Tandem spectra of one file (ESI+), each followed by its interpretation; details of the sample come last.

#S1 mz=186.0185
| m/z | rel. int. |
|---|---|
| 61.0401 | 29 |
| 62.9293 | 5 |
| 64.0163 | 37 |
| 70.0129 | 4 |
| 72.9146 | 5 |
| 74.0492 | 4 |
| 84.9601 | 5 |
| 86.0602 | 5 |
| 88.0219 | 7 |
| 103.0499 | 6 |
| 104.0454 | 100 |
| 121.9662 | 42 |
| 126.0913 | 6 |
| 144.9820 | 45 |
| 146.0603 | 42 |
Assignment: Formula: undetermined. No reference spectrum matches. It comes off at 4.0 min.

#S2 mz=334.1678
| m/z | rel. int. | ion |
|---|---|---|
| 84.0444 | 6 | C4H6NO+ |
| 87.0748 | 4 |  |
| 121.1013 | 14 | C9H13+ |
| 122.0272 | 20 | C3H8NO2S+ |
| 130.0499 | 64 | C5H8NO3+ |
| 135.1168 | 8 | C10H15+ loss of C5H13NO5S |
| 152.1951 | 4 |  |
| 153.1275 | 6 | C10H17O+ loss of C5H11NO4S |
| 164.0374 | 6 | C5H10NO3S+ loss of C10H18O2 |
| 168.9171 | 4 |  |
| 176.8137 | 3 |  |
| 227.0030 | 4 |  |
| 228.1422 | 8 | C12H22NOS+ loss of C3H6O4 |
| 233.1527 | 6 | C15H21O2+ loss of H7NO3S |
| 255.0651 | 100 |  |
| 267.9209 | 4 |  |
| 270.1526 | 16 | C14H24NO2S+ loss of CH2O2 + H2O |
| 284.8871 | 4 |  |
| 288.1622 | 5 | C14H26NO3S+ loss of CH2O2 |
| 298.9769 | 4 |  |
Assignment: C15H28NO5S+; most likely C15H27NO5S as [M+H]+. No structure assigned. Likely class: Carboxylic acids and derivatives. A better scan would help confirm this. (p = 0.88). It comes off at 3.7 min.
Chance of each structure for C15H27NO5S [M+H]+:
- CCCCCCCC(CC(=O)O)SCC(NC(C)=O)C(=O)O (in silico), p=0.10
- CCCCCCCC(O)CC(=O)SCC(NC(C)=O)C(=O)O (in silico), p=0.05
- none of these, p=0.85

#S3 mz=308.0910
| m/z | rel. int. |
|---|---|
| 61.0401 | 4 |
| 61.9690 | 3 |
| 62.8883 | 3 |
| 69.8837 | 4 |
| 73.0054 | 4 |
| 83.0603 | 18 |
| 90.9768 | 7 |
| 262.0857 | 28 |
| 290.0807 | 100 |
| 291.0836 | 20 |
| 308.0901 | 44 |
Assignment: Losses from the precursor: H2O to 290.0807, CH2O2 to 262.0857. Ranked ion formulas (unconfirmed): C10H18N3O6S+ (65% of fragment height); C13H15ClN5O2+ (60% of fragment height). If right, neutral C10H17N3O6S, [M+H]+. If C10H18N3O6S+: assigned ions: 290.0807 C10H16N3O5S+, 262.0857 C9H16N3O4S+, 83.0603 C4H7N2+. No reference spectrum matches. It comes off at 4.0 min.

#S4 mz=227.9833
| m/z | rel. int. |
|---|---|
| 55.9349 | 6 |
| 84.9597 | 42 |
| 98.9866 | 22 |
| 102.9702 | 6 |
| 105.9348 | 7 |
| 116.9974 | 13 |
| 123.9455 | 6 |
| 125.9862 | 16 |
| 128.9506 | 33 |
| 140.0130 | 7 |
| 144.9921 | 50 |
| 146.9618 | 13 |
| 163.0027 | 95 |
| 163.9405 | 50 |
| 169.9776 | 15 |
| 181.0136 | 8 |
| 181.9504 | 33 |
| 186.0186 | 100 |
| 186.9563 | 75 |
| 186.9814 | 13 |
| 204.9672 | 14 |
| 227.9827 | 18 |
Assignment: Reads as inorganic or metal-containing ion. (p = 0.80). It comes off at 3.8 min.

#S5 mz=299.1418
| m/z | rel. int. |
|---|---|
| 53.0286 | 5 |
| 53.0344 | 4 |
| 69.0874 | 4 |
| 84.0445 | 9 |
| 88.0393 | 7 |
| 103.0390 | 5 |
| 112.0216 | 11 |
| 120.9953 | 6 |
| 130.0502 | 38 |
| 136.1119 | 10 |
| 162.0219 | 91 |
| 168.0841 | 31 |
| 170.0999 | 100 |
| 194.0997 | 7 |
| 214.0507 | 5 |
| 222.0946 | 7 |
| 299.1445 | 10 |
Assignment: Best ion formula, uncertain: C14H21N2O5+. What was isolated is the M+2 isotope of that ion. It comes off at 3.7 min.

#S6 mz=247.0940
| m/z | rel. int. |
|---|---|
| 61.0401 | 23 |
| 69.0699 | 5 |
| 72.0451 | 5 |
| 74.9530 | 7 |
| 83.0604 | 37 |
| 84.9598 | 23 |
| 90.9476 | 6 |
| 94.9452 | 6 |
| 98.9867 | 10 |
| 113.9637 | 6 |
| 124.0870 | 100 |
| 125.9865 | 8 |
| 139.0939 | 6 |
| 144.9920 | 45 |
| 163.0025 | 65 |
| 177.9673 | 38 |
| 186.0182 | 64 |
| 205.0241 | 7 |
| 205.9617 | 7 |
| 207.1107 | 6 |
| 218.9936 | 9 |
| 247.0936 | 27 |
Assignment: The ion is C12H16NaO4+. Another ion of the same compound would help confirm this. Much of the strong signal is not assigned to this ion. It comes off at 3.8 min.

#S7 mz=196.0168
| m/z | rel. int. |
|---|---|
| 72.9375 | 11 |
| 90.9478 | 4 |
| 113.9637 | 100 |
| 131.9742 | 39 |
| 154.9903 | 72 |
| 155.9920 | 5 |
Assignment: Reads as inorganic or metal-containing ion. (p = 0.80). It comes off at 3.7 min.

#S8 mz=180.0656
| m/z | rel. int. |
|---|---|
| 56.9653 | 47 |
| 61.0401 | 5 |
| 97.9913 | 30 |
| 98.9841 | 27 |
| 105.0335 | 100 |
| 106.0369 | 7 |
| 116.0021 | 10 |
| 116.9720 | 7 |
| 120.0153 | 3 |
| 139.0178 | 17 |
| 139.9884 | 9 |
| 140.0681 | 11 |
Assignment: The ion is C9H10NO3+. Much of the strong signal is not assigned to this ion. It comes off at 4.0 min.

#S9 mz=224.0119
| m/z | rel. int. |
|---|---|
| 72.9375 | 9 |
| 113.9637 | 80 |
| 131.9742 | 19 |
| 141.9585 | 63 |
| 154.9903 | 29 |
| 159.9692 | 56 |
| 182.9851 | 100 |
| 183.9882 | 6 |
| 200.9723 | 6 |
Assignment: Reads as inorganic or metal-containing ion. (p = 0.80). It comes off at 3.7 min.

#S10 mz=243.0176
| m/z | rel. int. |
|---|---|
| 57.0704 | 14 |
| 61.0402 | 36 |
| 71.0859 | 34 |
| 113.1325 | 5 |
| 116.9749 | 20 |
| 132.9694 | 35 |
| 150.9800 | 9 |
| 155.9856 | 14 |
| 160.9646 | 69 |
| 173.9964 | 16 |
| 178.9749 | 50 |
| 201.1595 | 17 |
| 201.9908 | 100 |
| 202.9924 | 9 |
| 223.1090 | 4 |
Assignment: Reads as inorganic or metal-containing ion. (p = 0.80). It comes off at 3.8 min.

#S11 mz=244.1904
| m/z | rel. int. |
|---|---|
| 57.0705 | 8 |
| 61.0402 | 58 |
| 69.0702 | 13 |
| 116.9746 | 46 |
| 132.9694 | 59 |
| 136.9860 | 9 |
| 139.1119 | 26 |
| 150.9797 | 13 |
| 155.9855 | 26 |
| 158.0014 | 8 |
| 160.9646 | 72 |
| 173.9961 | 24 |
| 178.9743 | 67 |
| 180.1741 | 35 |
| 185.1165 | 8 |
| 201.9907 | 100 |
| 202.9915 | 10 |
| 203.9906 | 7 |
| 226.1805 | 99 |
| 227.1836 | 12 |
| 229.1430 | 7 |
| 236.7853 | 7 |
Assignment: C13H26NO3+; most likely C13H25NO3 as [M+H]+. No structure assigned. Much of the strong signal is not assigned to this ion. It comes off at 3.7 min.

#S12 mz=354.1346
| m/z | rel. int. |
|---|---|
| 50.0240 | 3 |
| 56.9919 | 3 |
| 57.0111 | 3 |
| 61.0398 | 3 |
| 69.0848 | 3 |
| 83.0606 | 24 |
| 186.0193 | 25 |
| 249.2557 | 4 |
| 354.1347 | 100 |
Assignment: The ion is C15H25NNaO5S+. Another ion of the same compound would help confirm this. It comes off at 3.7 min.

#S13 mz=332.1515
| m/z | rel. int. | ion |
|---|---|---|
| 76.0217 | 8 | C2H6NS+ |
| 81.0703 | 3 |  |
| 83.0606 | 8 |  |
| 93.0701 | 3 |  |
| 105.0700 | 3 |  |
| 109.1012 | 19 | C8H13+ |
| 118.0318 | 7 | C4H8NOS+ |
| 122.0270 | 100 | C3H8NO2S+ |
| 123.0301 | 4 |  |
| 133.1009 | 4 | C10H13+ loss of C5H13NO5S |
| 146.0266 | 4 | C5H8NO2S+ loss of C10H18O3 |
| 164.0377 | 47 | C5H10NO3S+ loss of C10H16O2 |
| 246.9062 | 3 |  |
| 257.9858 | 3 |  |
| 311.1219 | 4 |  |
| 317.7297 | 5 |  |
Assignment: C15H26NO5S+; most likely C15H25NO5S as [M+H]+. No structure assigned. Likely class: Carboxylic acids and derivatives. (p = 0.88). It comes off at 3.7 min.

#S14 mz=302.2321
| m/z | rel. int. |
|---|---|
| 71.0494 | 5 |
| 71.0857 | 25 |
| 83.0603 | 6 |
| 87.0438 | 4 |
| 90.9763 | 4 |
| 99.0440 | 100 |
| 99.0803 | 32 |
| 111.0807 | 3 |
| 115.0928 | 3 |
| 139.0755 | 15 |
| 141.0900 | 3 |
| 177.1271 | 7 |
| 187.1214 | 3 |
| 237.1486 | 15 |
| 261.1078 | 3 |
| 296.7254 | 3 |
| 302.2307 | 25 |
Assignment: Ranked ion formulas (unconfirmed): C16H32NO4+ (54% of fragment height). If C16H32NO4+: assigned ions: 139.0755 C8H11O2+, 99.0803 C6H11O+, 99.0440 C5H7O2+, 71.0857 C5H11+, 71.0494 C4H7O+. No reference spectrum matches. It comes off at 3.7 min.

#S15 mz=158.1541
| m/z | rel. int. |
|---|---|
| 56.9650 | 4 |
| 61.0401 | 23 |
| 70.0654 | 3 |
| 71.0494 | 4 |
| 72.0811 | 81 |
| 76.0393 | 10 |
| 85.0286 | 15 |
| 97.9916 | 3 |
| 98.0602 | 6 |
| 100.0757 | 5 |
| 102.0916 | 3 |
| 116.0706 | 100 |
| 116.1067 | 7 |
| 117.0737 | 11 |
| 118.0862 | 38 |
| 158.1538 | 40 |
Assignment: C9H20NO+; most likely C9H19NO as [M+H]+. No structure assigned. Much of the strong signal is not assigned to this ion. It comes off at 4.0 min.

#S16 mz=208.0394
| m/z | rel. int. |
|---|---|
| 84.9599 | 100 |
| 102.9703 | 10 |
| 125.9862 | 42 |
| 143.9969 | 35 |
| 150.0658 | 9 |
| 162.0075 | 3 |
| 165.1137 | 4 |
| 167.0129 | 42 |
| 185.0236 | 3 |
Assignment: Likely calcium adduct ion: CaC7H10N3O2+. (p = 0.60). It comes off at 3.8 min.

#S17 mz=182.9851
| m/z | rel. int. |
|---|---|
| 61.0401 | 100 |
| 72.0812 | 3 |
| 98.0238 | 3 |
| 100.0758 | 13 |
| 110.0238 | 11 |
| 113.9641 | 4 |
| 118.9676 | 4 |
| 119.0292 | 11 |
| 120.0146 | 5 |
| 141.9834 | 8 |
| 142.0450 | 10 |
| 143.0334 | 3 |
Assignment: Formula: undetermined. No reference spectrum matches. It comes off at 3.8 min.

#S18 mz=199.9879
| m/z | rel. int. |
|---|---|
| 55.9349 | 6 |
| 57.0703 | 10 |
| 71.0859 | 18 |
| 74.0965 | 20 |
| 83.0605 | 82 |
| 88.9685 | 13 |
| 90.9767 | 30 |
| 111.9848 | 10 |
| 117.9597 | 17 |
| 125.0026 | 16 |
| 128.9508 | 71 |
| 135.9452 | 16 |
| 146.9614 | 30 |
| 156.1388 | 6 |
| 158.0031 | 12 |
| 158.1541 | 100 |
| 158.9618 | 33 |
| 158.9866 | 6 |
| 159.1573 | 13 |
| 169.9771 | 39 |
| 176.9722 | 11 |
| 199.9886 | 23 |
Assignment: Likely iron adduct ion: FeC5H8N2O3+. A better scan would help confirm this. (p = 0.91). It comes off at 3.8 min.

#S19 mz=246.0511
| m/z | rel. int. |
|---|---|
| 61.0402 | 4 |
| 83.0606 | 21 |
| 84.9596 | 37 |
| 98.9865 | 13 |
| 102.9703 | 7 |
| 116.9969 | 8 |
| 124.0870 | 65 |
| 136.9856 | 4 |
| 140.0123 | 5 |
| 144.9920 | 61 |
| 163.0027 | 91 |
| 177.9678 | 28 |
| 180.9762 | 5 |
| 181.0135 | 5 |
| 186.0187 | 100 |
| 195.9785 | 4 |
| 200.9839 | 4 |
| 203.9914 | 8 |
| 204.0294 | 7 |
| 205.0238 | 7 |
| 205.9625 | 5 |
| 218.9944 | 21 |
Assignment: Formula: undetermined. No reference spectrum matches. It comes off at 3.9 min.

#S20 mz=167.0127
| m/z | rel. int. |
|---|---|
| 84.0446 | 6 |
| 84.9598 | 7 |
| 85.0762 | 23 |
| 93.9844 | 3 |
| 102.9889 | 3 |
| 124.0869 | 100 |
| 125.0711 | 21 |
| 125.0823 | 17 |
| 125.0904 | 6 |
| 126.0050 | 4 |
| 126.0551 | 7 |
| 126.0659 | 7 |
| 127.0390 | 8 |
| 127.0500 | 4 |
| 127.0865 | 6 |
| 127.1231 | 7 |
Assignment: Likely iron adduct ion: FeC5H12ONa+. A better scan would help confirm this. (p = 0.90). It comes off at 4.0 min.

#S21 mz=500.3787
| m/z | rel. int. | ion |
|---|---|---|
| 59.0497 | 100 | C3H7O+ |
| 75.1095 | 4 |  |
| 117.0912 | 42 | C6H13O2+ |
| 175.1321 | 11 | C9H19O3+ |
| 176.8895 | 4 |  |
| 286.0172 | 5 |  |
| 299.0284 | 8 |  |
| 378.9879 | 9 |  |
| 391.6540 | 5 |  |
Assignment: [M+NH4]+ of C24H50O9, probably PPG (8), CC(O)COC(C)COC(C)COC(C)COC(C)COC(C)COC(C)COC(C)CO. Likely class: Organooxygen compounds. (p = 0.89). It comes off at 3.9 min.
Chance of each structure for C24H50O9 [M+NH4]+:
- PPG (8), CC(O)COC(C)COC(C)COC(C)COC(C)COC(C)COC(C)COC(C)CO, p=0.89
- none of these, p=0.11

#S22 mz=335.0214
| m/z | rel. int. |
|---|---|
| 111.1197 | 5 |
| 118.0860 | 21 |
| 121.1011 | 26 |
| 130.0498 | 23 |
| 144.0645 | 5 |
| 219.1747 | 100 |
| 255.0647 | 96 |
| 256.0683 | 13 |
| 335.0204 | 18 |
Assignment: Best ion formula, uncertain: C15H11O7S+. A better scan would help confirm this. Much of the strong signal is not assigned to this ion. It comes off at 3.7 min.

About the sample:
Organism: Rattus norvegicus
Instrument: Q Exactive
Preparation in this study: Thermo Q Exactive, C18 reversed-phase UHPLC, positive polarity LC-MS/MS, 5 uL injection.
Method: C18 RP-UHPLC, Q Exactive, positive mode
Material: urine
Accession: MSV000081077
